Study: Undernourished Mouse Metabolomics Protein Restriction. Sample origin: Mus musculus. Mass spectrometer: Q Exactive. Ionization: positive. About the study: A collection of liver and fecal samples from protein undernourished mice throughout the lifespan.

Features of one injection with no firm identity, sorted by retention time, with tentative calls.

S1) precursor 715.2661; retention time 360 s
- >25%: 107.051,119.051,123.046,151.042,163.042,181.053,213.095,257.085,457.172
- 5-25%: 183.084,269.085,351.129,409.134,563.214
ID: Not annotated.

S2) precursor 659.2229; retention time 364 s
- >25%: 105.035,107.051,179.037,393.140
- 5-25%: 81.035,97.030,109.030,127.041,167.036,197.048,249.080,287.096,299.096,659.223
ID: By mass alone: 81.035 C5H5O+.

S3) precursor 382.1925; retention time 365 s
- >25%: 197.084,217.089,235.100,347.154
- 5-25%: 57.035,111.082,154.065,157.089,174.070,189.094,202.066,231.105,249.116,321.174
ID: Candidate ion formulas, none certain: C22H25FN3O2+ 0.41. Mass differences fit H2O + NH3 to 347.154. By mass alone: 57.035 C3H5O+.

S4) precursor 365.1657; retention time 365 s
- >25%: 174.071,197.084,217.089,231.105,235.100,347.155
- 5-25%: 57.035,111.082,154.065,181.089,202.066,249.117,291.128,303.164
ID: Candidate ion formulas, none certain: C17H25N4O3S+ 0.16. Mass differences fit H2O to 347.155. By mass alone: 57.035 C3H5O+.

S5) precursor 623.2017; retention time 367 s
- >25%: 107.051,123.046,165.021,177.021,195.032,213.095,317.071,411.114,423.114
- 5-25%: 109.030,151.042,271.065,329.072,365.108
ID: No annotation.

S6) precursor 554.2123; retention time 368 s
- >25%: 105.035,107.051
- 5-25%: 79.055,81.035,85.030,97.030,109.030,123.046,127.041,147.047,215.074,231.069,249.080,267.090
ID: By mass alone: 81.035 C5H5O+, 79.055 C6H7+.

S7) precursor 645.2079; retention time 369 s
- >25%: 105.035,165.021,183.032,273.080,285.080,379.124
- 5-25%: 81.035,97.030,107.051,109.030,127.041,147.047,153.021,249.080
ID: By mass alone: 81.035 C5H5O+.

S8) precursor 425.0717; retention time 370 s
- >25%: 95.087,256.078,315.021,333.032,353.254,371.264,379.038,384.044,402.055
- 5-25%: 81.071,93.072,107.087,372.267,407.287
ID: By mass alone: 81.071 C6H9+.

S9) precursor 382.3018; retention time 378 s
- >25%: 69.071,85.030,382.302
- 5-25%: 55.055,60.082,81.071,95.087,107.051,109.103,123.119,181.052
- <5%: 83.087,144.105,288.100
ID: By mass alone: 69.071 C5H9+, 60.082 C3H10N+, 55.055 C4H7+.

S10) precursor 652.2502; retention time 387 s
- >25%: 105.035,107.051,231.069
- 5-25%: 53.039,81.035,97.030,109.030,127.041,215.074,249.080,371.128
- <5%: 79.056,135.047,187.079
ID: By mass alone: 81.035 C5H5O+, 53.039 C4H5+.

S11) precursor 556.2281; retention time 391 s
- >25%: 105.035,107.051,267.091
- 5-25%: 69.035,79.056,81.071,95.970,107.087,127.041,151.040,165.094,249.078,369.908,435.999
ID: By mass alone: 81.071 C6H9+, 79.056 C6H7+, 69.035 C4H5O+.

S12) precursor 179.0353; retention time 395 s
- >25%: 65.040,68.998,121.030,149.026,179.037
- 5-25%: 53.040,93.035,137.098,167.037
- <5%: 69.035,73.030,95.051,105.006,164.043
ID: Mass differences fit C3H2O3 to 93.035. By mass alone: 73.030 C3H5O2+, 69.035 C4H5O+, 65.040 C5H5+, 53.040 C4H5+.

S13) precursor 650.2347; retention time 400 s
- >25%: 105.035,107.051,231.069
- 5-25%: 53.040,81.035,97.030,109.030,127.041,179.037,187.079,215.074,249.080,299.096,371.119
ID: By mass alone: 81.035 C5H5O+, 53.040 C4H5+.

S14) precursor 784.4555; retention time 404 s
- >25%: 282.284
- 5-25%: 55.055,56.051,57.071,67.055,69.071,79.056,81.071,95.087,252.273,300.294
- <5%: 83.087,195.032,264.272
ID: By mass alone: 81.071 C6H9+, 79.056 C6H7+, 69.071 C5H9+, 67.055 C5H7+, 57.071 C4H9+, 56.051 C3H6N+, 55.055 C4H7+.

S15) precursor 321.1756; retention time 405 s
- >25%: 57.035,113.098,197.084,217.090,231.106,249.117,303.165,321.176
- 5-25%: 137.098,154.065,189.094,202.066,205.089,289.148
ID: Mass differences fit H2O to 303.165, CH4O to 289.148. By mass alone: 57.035 C3H5O+.
